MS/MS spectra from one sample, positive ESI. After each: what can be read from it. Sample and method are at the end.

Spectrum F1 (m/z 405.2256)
(405.222 29%) (C23H33O6+ precursor)
(387.214 26%)
(346.206 12%)
(345.203 88%)
(328.198 15%)
(327.194 100%) (C21H27O3+ (C2H6O3 lost))
(309.184 23%) (C21H25O2+ (C2H8O4 lost))
(291.173 13%) (C21H23O+)
(287.163 16%) (C18H23O3+)
(271.132 22%) (C17H19O3+)
(253.121 11%)
(245.153 13%) (C16H21O2+)
(225.126 12%) (C16H17O+)
(221.115 20%)
(203.106 11%) (C13H15O2+)
(199.147 13%) (C15H19+)
(187.148 46%) (C14H19+)
(185.132 19%) (C14H17+)
(159.116 18%) (C12H15+)
(157.101 17%) (C12H13+)
(147.116 17%) (C11H15+)
(145.101 48%) (C11H13+)
(141.054 23%) (C7H9O3+)
(131.085 12%) (C10H11+)
(123.044 26%) (C7H7O2+)
(120.065 40%)
(119.085 14%) (C9H11+)
(109.101 16%) (C8H13+)
(107.085 24%) (C8H11+)
(105.070 10%) (C8H9+)
(102.055 10%)
(95.085 11%) (C7H11+)
(95.049 23%) (C6H7O+)
(93.070 11%) (C7H9+)
(81.070 18%) (C6H9+)
(74.060 18%)
Annotation: C23H33O6+; most likely C23H32O6 as [M+H]+. No structure assigned. Confidence 0.87. Eluted at 5.1 min.

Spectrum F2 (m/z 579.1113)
(579.111 100%) (C29H23O13+ precursor)
(561.099 5%)
(543.090 11%) (C29H19O11+ (2 H2O lost))
(525.080 6%) (C29H17O10+ (3 H2O lost))
(515.096 8%) (C28H19O10+ (CH2O2 + H2O lost))
(499.101 9%) (C28H19O9+ (CH4O4 lost))
(498.089 5%)
(497.085 22%) (C28H17O9+ (CH6O4 lost))
(484.077 4%)
(481.090 9%) (C28H17O8+ (CH6O5 lost))
(471.106 5%) (C27H19O8+)
(469.094 5%)
(453.096 8%) (C27H17O7+)
(439.243 12%)
(438.241 33%)
(361.054 9%) (C17H13O9+)
(355.043 17%) (C18H11O8+)
(330.147 13%)
(325.033 7%) (C17H9O7+)
(315.049 13%) (C16H11O7+)
(311.054 14%) (C17H11O6+)
(293.210 4%)
(287.054 9%) (C15H11O6+)
(285.039 6%) (C15H9O6+)
(259.059 10%) (C14H11O5+)
(220.070 8%)
(219.064 83%) (C12H11O4+)
(194.117 5%)
(193.049 5%) (C10H9O4+)
(191.106 6%)
(191.070 27%) (C11H11O3+)
(177.054 5%) (C10H9O3+)
(173.095 5%) (C12H13O+)
(163.075 7%) (C10H11O2+)
(137.045 10%)
(135.080 14%) (C9H11O+)
Annotation: C29H23O13+; most likely C29H22O13 as [M+H]+. No structure assigned. Confidence 0.85. Eluted at 5.2 min.

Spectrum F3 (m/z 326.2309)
(291.197 25%)
(289.179 17%)
(277.215 20%)
(275.198 19%)
(187.148 21%)
(175.111 19%) (C12H15O+)
(163.111 20%) (C11H15O+)
(159.117 24%) (C12H15+)
(157.101 24%) (C12H13+)
(149.132 31%) (C11H17+)
(147.116 22%) (C11H15+)
(145.101 33%) (C11H13+)
(138.063 29%)
(137.059 94%) (C8H9O2+)
(135.116 43%) (C10H15+)
(133.101 29%) (C10H13+)
(131.085 23%) (C10H11+)
(123.116 17%) (C9H15+)
(121.101 35%)
(119.085 31%) (C9H11+)
(110.068 17%)
(109.101 21%) (C8H13+)
(109.064 77%) (C7H9O+)
(107.085 41%) (C8H11+)
(105.070 20%) (C8H9+)
(99.080 61%) (C6H11O+)
(95.085 48%) (C7H11+)
(95.049 20%) (C6H7O+)
(93.070 47%) (C7H9+)
(91.054 17%) (C7H7+)
(83.085 32%) (C6H11+)
(81.070 100%) (C6H9+)
(79.054 27%) (C6H7+)
(71.085 40%) (C5H11+)
(69.070 24%) (C5H9+)
(67.054 52%) (C5H7+)
Annotation: C18H32NO4+; most likely C18H28O4 as [M+NH4]+. No structure assigned. Confidence 0.87. Eluted at 5.2 min.

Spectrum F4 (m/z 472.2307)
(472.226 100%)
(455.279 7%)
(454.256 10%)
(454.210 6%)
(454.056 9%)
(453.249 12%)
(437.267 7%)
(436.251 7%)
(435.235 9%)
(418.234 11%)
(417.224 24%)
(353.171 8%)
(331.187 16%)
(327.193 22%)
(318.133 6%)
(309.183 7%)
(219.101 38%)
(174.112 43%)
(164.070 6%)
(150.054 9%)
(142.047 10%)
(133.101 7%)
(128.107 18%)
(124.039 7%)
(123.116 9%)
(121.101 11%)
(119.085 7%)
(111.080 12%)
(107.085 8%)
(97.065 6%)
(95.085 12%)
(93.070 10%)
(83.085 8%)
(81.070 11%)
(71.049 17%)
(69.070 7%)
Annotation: Small ions: 174.112 C8H16NO3+, 133.101 C10H13+, 128.107 C7H14NO+, 124.039 C6H6NO2+, 123.116 C9H15+, 119.085 C9H11+, 111.080 C7H11O+, 107.085 C8H11+, 97.065 C6H9O+, 95.085 C7H11+, 93.070 C7H9+, 83.085 C6H11+, 81.070 C6H9+, 71.049 C4H7O+, 69.070 C5H9+. Eluted at 5.2 min.

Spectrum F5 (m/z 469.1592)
(452.242 4%)
(451.098 22%)
(450.095 25%)
(433.089 10%)
(432.085 10%)
(411.117 5%) (C21H19N2O7+ (C3H6O lost))
(404.090 5%)
(296.091 18%) (C17H14NO4+)
(276.122 6%) (C15H18NO4+)
(272.091 5%) (C15H14NO4+)
(268.096 4%) (C16H14NO3+)
(260.091 11%) (C14H14NO4+)
(240.101 7%) (C15H14NO2+)
(234.075 6%) (C12H12NO4+)
(232.060 17%) (C12H10NO4+)
(219.084 7%)
(218.080 100%) (C12H12NO3+)
(206.081 11%) (C11H12NO3+)
(204.065 5%) (C11H10NO3+)
(200.070 22%) (C12H10NO2+)
(198.091 8%) (C13H12NO+)
(194.044 17%) (C9H8NO4+)
(190.086 18%) (C11H12NO2+)
(190.049 8%) (C10H8NO3+)
(188.070 5%) (C11H10NO2+)
(176.070 5%) (C10H10NO2+)
(172.075 17%) (C11H10NO+)
(162.091 5%) (C10H12NO+)
(162.054 16%) (C9H8NO2+)
(160.075 9%) (C10H10NO+)
(148.039 12%) (C8H6NO2+)
(146.060 29%) (C9H8NO+)
(144.080 5%) (C10H10N+)
(132.044 6%) (C8H6NO+)
(121.064 8%) (C8H9O+)
(120.044 10%) (C7H6NO+)
Annotation: C24H25N2O8+; most likely C24H24N2O8 as [M+H]+. No structure assigned. Confidence 0.75. Eluted at 5.2 min.

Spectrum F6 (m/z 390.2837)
(376.047 47%)
(373.056 17%)
(372.052 98%)
(359.040 15%)
(358.037 100%)
(349.142 22%)
(331.188 15%)
(312.032 14%)
(295.227 45%) (C18H31O3+ (C2H9NO3 lost))
(284.037 18%)
(277.215 70%) (C18H29O2+)
(256.041 13%)
(212.063 21%)
(211.059 24%)
(189.112 23%) (C9H17O4+)
(173.117 12%) (C9H17O3+)
(161.132 15%) (C12H17+)
(151.111 13%) (C10H15O+)
(149.023 45%) (C8H5O3+)
(147.116 13%) (C11H15+)
(137.059 22%) (C8H9O2+)
(135.116 15%) (C10H15+)
(133.101 14%) (C10H13+)
(125.096 19%) (C8H13O+)
(121.101 15%)
(119.085 21%) (C9H11+)
(109.101 23%) (C8H13+)
(107.085 21%) (C8H11+)
(99.080 20%) (C6H11O+)
(97.101 17%) (C7H13+)
(95.085 26%) (C7H11+)
(93.070 16%) (C7H9+)
(83.085 12%) (C6H11+)
(81.070 27%) (C6H9+)
(71.085 21%) (C5H11+)
(67.054 17%) (C5H7+)
Annotation: C20H40NO6+; most likely C20H36O6 as [M+NH4]+. No structure assigned. This scan alone may not settle the call. Confidence 0.89. Eluted at 5.2 min.

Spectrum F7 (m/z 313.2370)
(296.091 78%)
(295.226 59%) (C18H31O3+ (H2O lost))
(279.231 36%)
(277.215 55%) (C18H29O2+ (2 H2O lost))
(261.220 16%)
(169.122 14%) (C10H17O2+)
(163.111 16%) (C11H15O+)
(161.132 19%) (C12H17+)
(149.132 26%) (C11H17+)
(147.116 24%) (C11H15+)
(145.101 14%) (C11H13+)
(141.127 44%) (C9H17O+)
(135.116 31%) (C10H15+)
(133.101 25%) (C10H13+)
(124.120 24%)
(123.116 42%) (C9H15+)
(121.101 35%)
(119.085 15%) (C9H11+)
(113.096 28%) (C7H13O+)
(109.101 35%) (C8H13+)
(107.085 28%) (C8H11+)
(105.070 14%) (C8H9+)
(99.080 51%) (C6H11O+)
(97.101 13%) (C7H13+)
(97.064 14%) (C6H9O+)
(95.085 70%) (C7H11+)
(93.070 32%) (C7H9+)
(85.101 19%) (C6H13+)
(83.085 25%) (C6H11+)
(82.073 18%)
(81.070 100%) (C6H9+)
(79.054 17%) (C6H7+)
(71.085 38%) (C5H11+)
(69.070 19%) (C5H9+)
(67.054 55%) (C5H7+)
(55.054 16%) (C4H7+)
Annotation: C18H33O4+; most likely C18H32O4 as [M+H]+. No structure assigned. Confidence 0.73. Eluted at 5.2 min.

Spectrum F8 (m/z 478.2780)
(461.096 46%)
(460.268 43%) (C26H38NO6+ (H2O lost))
(442.257 69%) (C26H36NO5+ (2 H2O lost))
(424.247 45%) (C26H34NO4+ (3 H2O lost))
(410.231 18%) (C25H32NO4+ (CH8O3 lost))
(406.236 18%) (C26H32NO3+ (H8O4 lost))
(393.107 21%)
(392.221 18%) (C25H30NO3+ (CH10O4 lost))
(375.096 93%)
(201.127 18%) (C14H17O+)
(190.086 20%) (C11H12NO2+)
(186.091 18%) (C12H12NO+)
(183.116 14%) (C14H15+)
(178.086 99%) (C10H12NO2+)
(176.070 25%) (C10H10NO2+)
(161.132 16%) (C12H17+)
(160.075 70%) (C10H10NO+)
(159.116 42%) (C12H15+)
(157.101 15%) (C12H13+)
(145.101 31%) (C11H13+)
(138.055 34%) (C7H8NO2+)
(137.059 15%) (C8H9O2+)
(131.085 26%) (C10H11+)
(121.101 21%)
(120.044 100%) (C7H6NO+)
(119.085 24%) (C9H11+)
(117.070 19%) (C9H9+)
(107.085 23%) (C8H11+)
(105.070 27%) (C8H9+)
(99.044 15%) (C5H7O2+)
(95.085 20%) (C7H11+)
(93.070 25%) (C7H9+)
(91.054 21%) (C7H7+)
(81.070 23%) (C6H9+)
(79.054 18%) (C6H7+)
(71.049 14%) (C4H7O+)
Annotation: C26H40NO7+; most likely C26H39NO7 as [M+H]+. No structure assigned. Confidence 0.84. Eluted at 5.2 min.

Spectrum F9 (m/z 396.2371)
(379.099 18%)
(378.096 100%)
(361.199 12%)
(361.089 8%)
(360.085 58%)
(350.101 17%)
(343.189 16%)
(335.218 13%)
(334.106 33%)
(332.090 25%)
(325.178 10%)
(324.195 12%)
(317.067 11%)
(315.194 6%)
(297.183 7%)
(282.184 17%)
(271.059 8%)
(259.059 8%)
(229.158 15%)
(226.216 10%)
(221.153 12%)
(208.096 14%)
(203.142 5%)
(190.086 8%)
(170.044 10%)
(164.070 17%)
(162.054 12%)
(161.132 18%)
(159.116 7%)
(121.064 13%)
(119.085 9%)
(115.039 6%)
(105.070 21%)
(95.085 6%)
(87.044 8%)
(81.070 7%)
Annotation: Composition C21H34NO6+; not identified further. This scan alone may not settle the call. Much of the strong signal is not assigned to this ion. Eluted at 5.2 min.

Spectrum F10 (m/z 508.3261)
(491.257 4%)
(308.185 5%) (C17H26NO4+)
(293.210 4%) (C18H29O3+)
(222.112 4%) (C12H16NO3+)
(211.132 12%) (C12H19O3+)
(209.099 6%)
(208.096 100%) (C11H14NO3+)
(162.091 44%) (C10H12NO+)
(144.080 4%) (C10H10N+)
Annotation: Best ion formula, uncertain: C28H46NO7+. This scan alone may not settle the call. Confidence 0.72. Eluted at 5.2 min.

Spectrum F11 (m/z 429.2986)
(429.298 42%) (C27H41O4+ precursor)
(412.291 20%)
(411.287 100%) (C27H39O3+ (H2O lost))
(410.276 12%)
(393.276 9%) (C27H37O2+ (2 H2O lost))
(353.246 6%) (C24H33O2+ (C3H8O2 lost))
(315.230 20%) (C21H31O2+)
(289.176 39%)
(270.192 6%)
(269.189 42%) (C19H25O+)
(231.174 22%) (C16H23O+)
(213.163 11%) (C16H21+)
(181.083 7%)
(179.106 15%) (C11H15O2+)
(173.132 9%) (C13H17+)
(165.090 13%) (C10H13O2+)
(161.132 14%) (C12H17+)
(159.116 5%) (C12H15+)
(157.101 5%) (C12H13+)
(145.101 6%) (C11H13+)
(137.096 8%) (C9H13O+)
(133.101 5%) (C10H13+)
(123.080 9%) (C8H11O+)
(121.101 6%)
(121.064 17%) (C8H9O+)
(119.085 6%) (C9H11+)
(113.059 6%) (C6H9O2+)
(109.101 6%) (C8H13+)
(109.064 10%) (C7H9O+)
(107.085 8%) (C8H11+)
(105.070 6%) (C8H9+)
(97.065 8%) (C6H9O+)
(95.085 10%) (C7H11+)
(95.049 7%) (C6H7O+)
(85.065 7%) (C5H9O+)
(81.070 7%) (C6H9+)
Annotation: C27H41O4+; most likely C27H40O4 as [M+H]+. No structure assigned. Confidence 0.81. Eluted at 5.2 min.

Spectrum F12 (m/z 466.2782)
(449.271 8%)
(449.083 13%)
(448.268 42%) (C25H38NO6+ (H2O lost))
(448.080 57%)
(430.257 10%) (C25H36NO5+ (2 H2O lost))
(430.069 7%)
(421.088 5%)
(420.085 23%)
(412.247 6%) (C25H34NO4+ (3 H2O lost))
(402.074 5%)
(319.059 7%)
(250.143 36%) (C14H20NO3+)
(232.132 37%) (C14H18NO2+)
(221.136 9%)
(220.132 100%) (C13H18NO2+)
(214.122 8%) (C14H16NO+)
(204.138 7%) (C13H18NO+)
(203.125 8%)
(202.122 92%) (C13H16NO+)
(188.143 7%) (C13H18N+)
(148.039 6%) (C8H6NO2+)
(146.060 7%) (C9H8NO+)
(138.055 10%) (C7H8NO2+)
(120.044 21%) (C7H6NO+)
Annotation: Best ion formula, uncertain: C25H40NO7+. Confidence 0.83. Eluted at 5.2 min.

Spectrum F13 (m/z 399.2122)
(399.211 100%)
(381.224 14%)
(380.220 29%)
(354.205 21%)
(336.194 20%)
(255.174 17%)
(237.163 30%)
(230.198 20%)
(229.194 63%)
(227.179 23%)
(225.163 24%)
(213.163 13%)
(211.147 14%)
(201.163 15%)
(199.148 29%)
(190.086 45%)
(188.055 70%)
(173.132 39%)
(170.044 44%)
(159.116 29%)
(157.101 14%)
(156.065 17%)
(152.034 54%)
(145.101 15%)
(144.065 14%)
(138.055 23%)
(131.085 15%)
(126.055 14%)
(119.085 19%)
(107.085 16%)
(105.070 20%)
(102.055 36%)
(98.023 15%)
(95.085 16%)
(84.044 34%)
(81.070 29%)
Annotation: Small ions: 173.132 C13H17+, 170.044 C7H8NO4+, 159.116 C12H15+, 157.101 C12H13+, 156.065 C7H10NO3+, 145.101 C11H13+, 144.065 C6H10NO3+, 138.055 C7H8NO2+, 131.085 C10H11+, 126.055 C6H8NO2+, 119.085 C9H11+, 107.085 C8H11+, 105.070 C8H9+, 102.055 C4H8NO2+, 98.023 C4H4NO2+, 95.085 C7H11+, 84.044 C4H6NO+, 81.070 C6H9+. Commonly read as 84.044 (glutamate or glutamine fragment), though other structures fit. Eluted at 5.2 min.

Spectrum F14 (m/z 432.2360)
(432.237 48%) (C24H34NO6+ precursor)
(414.307 25%)
(414.226 30%) (C24H32NO5+ (H2O lost))
(413.302 65%)
(401.192 20%)
(388.210 32%) (C22H30NO5+ (C2H4O lost))
(328.189 16%) (C20H26NO3+)
(324.195 16%) (C21H26NO2+)
(314.182 13%)
(313.179 100%) (C20H25O3+)
(295.168 28%) (C20H23O2+)
(271.203 33%)
(270.193 16%)
(269.189 43%) (C19H25O+)
(269.153 20%) (C18H21O2+)
(267.173 25%) (C19H23O+)
(253.194 21%) (C19H25+)
(251.179 20%) (C19H23+)
(227.142 19%) (C16H19O+)
(225.163 32%) (C17H21+)
(215.179 42%) (C16H23+)
(173.132 16%) (C13H17+)
(164.070 15%) (C9H10NO2+)
(161.132 35%) (C12H17+)
(159.116 13%) (C12H15+)
(144.065 18%) (C6H10NO3+)
(137.045 15%)
(133.101 13%) (C10H13+)
(121.101 15%)
(120.065 15%) (C4H10NO3+)
(107.085 15%) (C8H11+)
(105.069 24%) (C8H9+)
(102.055 13%) (C4H8NO2+)
(100.039 33%) (C4H6NO2+)
(95.085 22%) (C7H11+)
(81.070 30%) (C6H9+)
Annotation: Composition C24H34NO6+; not identified further. This scan alone may not settle the call. Confidence 0.90. Eluted at 5.2 min.

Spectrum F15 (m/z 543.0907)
(543.087 12%) (C29H19O11+ precursor)
(525.076 6%)
(515.096 7%) (C28H19O10+ (CO lost))
(497.085 5%) (C28H17O9+ (CH2O2 lost))
(483.069 5%) (C27H15O9+ (C2H4O2 lost))
(455.074 11%) (C26H15O8+ (C3H4O3 lost))
(325.033 25%) (C17H9O7+)
(299.053 5%) (C16H11O6+)
(298.046 11%) (C16H10O6+•)
(297.038 11%) (C16H9O6+)
(279.028 4%)
(246.047 7%)
(245.044 100%) (C13H9O5+)
(203.033 45%) (C11H7O4+)
(175.038 8%) (C10H7O3+)
Annotation: C29H19O11+; most likely C29H18O11 as [M+H]+. No structure assigned. Confidence 0.89. Eluted at 5.3 min.

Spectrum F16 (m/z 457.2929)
(457.294 35%) (C28H41O5+ precursor)
(439.285 43%) (C28H39O4+ (H2O lost))
(421.275 43%)
(416.242 20%)
(379.262 11%) (C26H35O2+ (C2H6O3 lost))
(311.197 9%)
(288.159 14%)
(286.143 11%)
(281.153 9%) (C19H21O2+)
(217.158 33%) (C15H21O+)
(199.148 18%) (C15H19+)
(196.096 25%)
(178.086 10%)
(173.096 9%) (C12H13O+)
(171.116 11%) (C13H15+)
(159.116 11%) (C12H15+)
(157.101 12%) (C12H13+)
(147.116 9%) (C11H15+)
(142.047 15%)
(135.116 12%) (C10H15+)
(123.116 100%) (C9H15+)
(121.101 20%)
(119.085 12%) (C9H11+)
(109.101 19%) (C8H13+)
(107.085 26%) (C8H11+)
(105.070 12%) (C8H9+)
(97.065 10%) (C6H9O+)
(95.085 35%) (C7H11+)
(93.070 14%) (C7H9+)
(83.085 20%) (C6H11+)
(81.070 43%) (C6H9+)
(79.054 9%) (C6H7+)
(74.096 11%)
(71.049 9%) (C4H7O+)
(69.070 13%) (C5H9+)
(67.054 12%) (C5H7+)
Annotation: Best ion formula, uncertain: C28H41O5+. Confidence 0.80. Eluted at 5.3 min.

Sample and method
Species: Alternaria
Mass spectrometer: Q Exactive
Study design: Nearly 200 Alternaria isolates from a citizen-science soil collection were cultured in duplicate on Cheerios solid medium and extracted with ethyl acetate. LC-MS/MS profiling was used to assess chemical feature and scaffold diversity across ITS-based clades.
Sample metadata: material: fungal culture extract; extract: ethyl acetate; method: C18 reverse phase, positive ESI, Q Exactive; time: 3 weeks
Dataset: Chemical and Genetic Fungal Diversity
Keywords: LCMS, ALTERNARIA
